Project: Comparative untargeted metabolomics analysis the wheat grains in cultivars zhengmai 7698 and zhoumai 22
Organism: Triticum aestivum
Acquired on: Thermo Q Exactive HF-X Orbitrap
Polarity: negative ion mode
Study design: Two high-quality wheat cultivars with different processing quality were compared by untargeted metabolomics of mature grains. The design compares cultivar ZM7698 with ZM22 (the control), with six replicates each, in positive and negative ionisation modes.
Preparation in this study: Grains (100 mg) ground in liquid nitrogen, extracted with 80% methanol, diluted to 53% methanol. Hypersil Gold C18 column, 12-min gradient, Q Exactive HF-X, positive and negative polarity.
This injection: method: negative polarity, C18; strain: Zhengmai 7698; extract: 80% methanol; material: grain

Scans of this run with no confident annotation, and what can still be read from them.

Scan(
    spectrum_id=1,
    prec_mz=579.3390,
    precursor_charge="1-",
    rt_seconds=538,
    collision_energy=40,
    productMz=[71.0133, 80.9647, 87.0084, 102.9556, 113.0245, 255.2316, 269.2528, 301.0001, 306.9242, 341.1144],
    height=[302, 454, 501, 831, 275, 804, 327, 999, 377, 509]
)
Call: Ion C28H51O12-, likely [M-H]- of C28H52O12; structure open.

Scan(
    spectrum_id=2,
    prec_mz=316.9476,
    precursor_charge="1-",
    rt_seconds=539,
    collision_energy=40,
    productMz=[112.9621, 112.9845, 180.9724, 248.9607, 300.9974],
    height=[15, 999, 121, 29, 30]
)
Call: Probably not a sample metabolite as such: salt cluster ion, C5HO6F6Na2-.

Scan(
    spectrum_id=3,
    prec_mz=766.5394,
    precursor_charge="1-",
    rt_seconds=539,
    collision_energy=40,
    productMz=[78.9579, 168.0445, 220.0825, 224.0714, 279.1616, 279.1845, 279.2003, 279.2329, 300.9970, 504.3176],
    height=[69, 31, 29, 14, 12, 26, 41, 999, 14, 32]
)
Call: Ion formula probably C43H77NO8P-. This ion alone may not settle the call.

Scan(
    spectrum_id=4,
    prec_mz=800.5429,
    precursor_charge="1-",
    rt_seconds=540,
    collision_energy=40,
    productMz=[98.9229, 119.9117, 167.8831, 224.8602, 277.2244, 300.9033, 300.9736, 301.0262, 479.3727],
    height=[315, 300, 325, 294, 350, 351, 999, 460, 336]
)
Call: Ion formula probably C43H79NO10P-. A better scan would help confirm this.

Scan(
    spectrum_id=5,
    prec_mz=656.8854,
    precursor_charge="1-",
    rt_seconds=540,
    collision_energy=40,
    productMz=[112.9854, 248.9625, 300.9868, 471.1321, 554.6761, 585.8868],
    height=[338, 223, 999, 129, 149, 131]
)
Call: Reads as inorganic or metal-containing ion.

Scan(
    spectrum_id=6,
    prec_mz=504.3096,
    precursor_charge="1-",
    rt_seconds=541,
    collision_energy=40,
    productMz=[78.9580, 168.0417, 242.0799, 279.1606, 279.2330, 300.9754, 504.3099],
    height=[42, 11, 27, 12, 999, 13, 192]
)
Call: Composition C25H47NO7P-; not identified further. This ion alone may not settle the call.

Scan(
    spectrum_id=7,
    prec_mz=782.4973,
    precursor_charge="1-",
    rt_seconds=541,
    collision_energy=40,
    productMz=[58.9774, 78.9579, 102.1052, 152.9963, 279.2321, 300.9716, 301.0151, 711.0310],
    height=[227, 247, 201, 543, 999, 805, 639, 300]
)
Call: Ion formula probably C42H73NO10P-.
Fragment ions: m/z 78.9579 O3P- | m/z 279.2321 C18H31O2- | m/z 300.9716 C10H6O9P-

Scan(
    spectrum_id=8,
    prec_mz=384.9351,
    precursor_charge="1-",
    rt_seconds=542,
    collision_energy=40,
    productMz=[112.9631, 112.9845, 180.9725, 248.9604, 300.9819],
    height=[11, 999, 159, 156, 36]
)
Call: Probably not a sample metabolite as such: salt cluster ion, C6O6F9Na2-.

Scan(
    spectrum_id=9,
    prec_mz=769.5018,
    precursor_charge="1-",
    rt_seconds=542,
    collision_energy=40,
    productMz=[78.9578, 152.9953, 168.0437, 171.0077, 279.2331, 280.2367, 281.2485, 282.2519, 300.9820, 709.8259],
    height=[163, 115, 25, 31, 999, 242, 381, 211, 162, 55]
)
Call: Composition C42H74O10P-; not identified further. A better scan would help confirm this. The spectrum may be mixed.

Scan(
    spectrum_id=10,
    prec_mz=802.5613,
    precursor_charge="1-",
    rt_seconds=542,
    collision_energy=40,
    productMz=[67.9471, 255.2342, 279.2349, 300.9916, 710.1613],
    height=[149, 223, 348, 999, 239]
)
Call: Ion formula probably C43H81NO10P-.

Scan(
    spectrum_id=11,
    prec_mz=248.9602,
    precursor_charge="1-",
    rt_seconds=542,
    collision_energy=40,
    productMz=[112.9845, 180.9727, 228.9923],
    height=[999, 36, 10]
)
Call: Probably not a sample metabolite as such: salt cluster ion, C4O4F6Na-.

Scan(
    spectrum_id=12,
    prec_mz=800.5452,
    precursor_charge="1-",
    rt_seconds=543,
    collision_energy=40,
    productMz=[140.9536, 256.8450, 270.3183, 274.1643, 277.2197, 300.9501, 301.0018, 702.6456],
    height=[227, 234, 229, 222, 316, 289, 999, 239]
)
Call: Ion formula probably C43H79NO10P-.

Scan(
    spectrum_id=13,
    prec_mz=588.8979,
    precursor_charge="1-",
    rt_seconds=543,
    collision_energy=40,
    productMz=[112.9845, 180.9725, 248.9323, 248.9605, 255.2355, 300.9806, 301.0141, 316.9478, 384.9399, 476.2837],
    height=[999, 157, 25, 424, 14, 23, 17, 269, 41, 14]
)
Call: Reads as inorganic or metal-containing ion.

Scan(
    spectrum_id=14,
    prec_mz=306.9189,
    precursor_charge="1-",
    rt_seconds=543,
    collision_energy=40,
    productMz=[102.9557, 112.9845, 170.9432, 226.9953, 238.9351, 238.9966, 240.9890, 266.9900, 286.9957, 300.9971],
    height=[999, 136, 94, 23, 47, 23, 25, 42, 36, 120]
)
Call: Reads as inorganic or metal-containing ion.

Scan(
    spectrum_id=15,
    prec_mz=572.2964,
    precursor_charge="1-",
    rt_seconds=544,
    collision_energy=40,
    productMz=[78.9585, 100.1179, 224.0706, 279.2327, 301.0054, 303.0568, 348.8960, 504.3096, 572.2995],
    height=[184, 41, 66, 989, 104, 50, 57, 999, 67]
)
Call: Ion formula probably C26H48NNaO9P-. This ion alone may not settle the call.

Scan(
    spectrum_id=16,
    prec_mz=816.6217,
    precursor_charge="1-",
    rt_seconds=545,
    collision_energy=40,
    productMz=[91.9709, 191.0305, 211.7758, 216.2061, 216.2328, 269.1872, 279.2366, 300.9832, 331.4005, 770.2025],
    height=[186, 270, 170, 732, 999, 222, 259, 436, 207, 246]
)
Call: Ion formula probably C45H86NO11-. This ion alone may not settle the call. Some main peaks are unassigned, so the spectrum may be mixed. The spectrum may be mixed.

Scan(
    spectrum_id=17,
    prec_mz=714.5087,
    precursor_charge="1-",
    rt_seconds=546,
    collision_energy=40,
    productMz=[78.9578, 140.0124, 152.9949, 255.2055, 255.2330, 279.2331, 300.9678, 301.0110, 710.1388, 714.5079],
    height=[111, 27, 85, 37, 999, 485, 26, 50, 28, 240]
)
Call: Composition C39H73NO8P-; not identified further. A better scan would help confirm this.

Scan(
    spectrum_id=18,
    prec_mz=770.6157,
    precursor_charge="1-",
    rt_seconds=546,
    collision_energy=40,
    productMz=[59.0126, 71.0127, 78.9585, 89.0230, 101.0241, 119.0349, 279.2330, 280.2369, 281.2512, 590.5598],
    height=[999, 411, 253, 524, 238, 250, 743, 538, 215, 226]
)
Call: Probably HexCer 38:1;O3, C44H85NO9, as [M-H]-.
Fragment ions: m/z 59.0126 C2H3O2- | m/z 71.0127 C3H3O2- | m/z 89.0230 C3H5O3- | m/z 101.0241 C4H5O3- | m/z 119.0349 C4H7O4-

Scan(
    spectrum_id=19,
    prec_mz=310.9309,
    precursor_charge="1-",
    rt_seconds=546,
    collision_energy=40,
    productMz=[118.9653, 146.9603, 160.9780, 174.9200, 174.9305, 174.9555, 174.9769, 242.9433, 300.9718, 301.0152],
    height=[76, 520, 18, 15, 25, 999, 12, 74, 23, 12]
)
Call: Reads as inorganic or metal-containing ion.

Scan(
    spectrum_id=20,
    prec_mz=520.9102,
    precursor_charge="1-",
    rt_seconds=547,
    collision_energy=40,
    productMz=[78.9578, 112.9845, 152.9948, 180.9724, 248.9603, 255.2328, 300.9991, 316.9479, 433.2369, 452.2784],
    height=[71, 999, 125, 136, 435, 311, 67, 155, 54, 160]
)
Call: Probably not a sample metabolite as such: salt cluster ion, C8O8F12Na3-.

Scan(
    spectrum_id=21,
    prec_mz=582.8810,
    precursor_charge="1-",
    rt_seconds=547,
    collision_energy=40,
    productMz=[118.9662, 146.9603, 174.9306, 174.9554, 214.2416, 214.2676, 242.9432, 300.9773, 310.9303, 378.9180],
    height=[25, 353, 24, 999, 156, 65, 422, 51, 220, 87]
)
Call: Reads as inorganic or metal-containing ion.

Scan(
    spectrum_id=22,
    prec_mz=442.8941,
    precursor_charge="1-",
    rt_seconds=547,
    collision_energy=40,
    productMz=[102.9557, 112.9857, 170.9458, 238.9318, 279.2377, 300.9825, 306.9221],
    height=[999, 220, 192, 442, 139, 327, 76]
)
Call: Reads as inorganic or metal-containing ion.

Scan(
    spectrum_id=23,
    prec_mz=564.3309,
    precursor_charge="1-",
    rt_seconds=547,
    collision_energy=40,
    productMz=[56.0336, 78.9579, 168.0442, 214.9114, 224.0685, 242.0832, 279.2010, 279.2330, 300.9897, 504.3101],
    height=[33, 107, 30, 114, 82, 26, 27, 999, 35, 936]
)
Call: Composition C27H51NO9P-; not identified further. This ion alone may not settle the call.

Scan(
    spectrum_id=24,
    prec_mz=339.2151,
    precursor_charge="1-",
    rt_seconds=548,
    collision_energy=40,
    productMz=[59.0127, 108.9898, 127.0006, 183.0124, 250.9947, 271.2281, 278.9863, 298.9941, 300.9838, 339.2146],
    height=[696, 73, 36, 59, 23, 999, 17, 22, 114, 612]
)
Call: Composition C17H32NaO5-; not identified further. This ion alone may not settle the call.

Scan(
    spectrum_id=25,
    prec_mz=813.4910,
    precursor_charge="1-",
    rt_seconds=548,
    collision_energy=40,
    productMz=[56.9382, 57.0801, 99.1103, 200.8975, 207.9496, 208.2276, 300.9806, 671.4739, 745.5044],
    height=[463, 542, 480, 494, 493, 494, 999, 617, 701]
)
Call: Ion formula probably C41H75NaO12P-. This ion alone may not settle the call.

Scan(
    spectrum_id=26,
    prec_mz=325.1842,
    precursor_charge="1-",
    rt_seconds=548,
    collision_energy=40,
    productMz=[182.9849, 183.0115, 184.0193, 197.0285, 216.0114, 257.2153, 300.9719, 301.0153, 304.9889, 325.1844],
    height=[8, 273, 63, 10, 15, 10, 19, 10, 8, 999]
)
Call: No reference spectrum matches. Formula candidates: C18H29O3S- (score 0.32, explains 47%).

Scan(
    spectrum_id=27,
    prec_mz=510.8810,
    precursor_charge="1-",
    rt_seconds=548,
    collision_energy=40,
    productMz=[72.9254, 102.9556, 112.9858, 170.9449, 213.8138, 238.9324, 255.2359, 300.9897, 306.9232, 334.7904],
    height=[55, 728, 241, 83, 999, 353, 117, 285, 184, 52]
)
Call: Reads as inorganic or metal-containing ion.

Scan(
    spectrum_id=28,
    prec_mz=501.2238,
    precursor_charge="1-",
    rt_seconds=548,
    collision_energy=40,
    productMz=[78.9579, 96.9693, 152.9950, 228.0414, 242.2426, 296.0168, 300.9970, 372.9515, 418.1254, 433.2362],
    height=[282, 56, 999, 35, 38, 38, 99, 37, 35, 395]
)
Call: A weak lead: LPA 18:2, C21H39O7P, [M-H+HCOONa]-. This ion alone may not settle the call.
Fragment ions: m/z 78.9579 O3P- | m/z 96.9693 H2O4P-

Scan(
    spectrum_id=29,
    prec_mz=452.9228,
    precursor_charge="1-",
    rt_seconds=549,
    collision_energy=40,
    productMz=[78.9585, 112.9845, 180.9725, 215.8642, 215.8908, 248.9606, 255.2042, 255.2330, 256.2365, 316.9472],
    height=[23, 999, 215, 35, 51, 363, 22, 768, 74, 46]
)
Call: Reads as inorganic or metal-containing ion.

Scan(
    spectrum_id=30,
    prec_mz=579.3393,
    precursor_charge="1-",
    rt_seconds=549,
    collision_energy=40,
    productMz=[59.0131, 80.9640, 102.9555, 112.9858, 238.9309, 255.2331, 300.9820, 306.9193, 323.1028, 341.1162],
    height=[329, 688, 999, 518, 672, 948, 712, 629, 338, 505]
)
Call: Ion formula probably C28H51O12-. The spectrum may be mixed.

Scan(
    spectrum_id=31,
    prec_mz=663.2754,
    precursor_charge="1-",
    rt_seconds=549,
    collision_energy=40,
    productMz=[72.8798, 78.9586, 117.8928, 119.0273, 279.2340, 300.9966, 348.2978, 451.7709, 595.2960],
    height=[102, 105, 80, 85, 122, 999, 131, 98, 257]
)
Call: Ion formula probably C28H49NaO14P-. This ion alone may not settle the call.
Fragment ions: m/z 78.9586 O3P-

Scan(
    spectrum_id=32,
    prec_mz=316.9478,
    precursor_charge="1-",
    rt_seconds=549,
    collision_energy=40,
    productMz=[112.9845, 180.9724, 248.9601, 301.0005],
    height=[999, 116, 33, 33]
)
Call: Probably not a sample metabolite as such: salt cluster ion, C5HO6F6Na2-.

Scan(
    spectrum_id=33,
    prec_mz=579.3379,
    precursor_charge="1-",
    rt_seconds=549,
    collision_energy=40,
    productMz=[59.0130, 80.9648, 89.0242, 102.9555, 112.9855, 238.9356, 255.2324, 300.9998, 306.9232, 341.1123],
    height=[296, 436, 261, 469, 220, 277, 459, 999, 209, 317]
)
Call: Ion C28H51O12-, likely [M-H]- of C28H52O12; structure open. The spectrum may be mixed.

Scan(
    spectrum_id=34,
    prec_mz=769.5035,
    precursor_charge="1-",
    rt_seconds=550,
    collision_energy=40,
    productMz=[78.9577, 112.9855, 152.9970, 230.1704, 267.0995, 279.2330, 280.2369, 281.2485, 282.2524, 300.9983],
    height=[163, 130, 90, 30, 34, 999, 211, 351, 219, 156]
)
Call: Composition C42H74O10P-; not identified further. A better scan would help confirm this. The spectrum may be mixed.
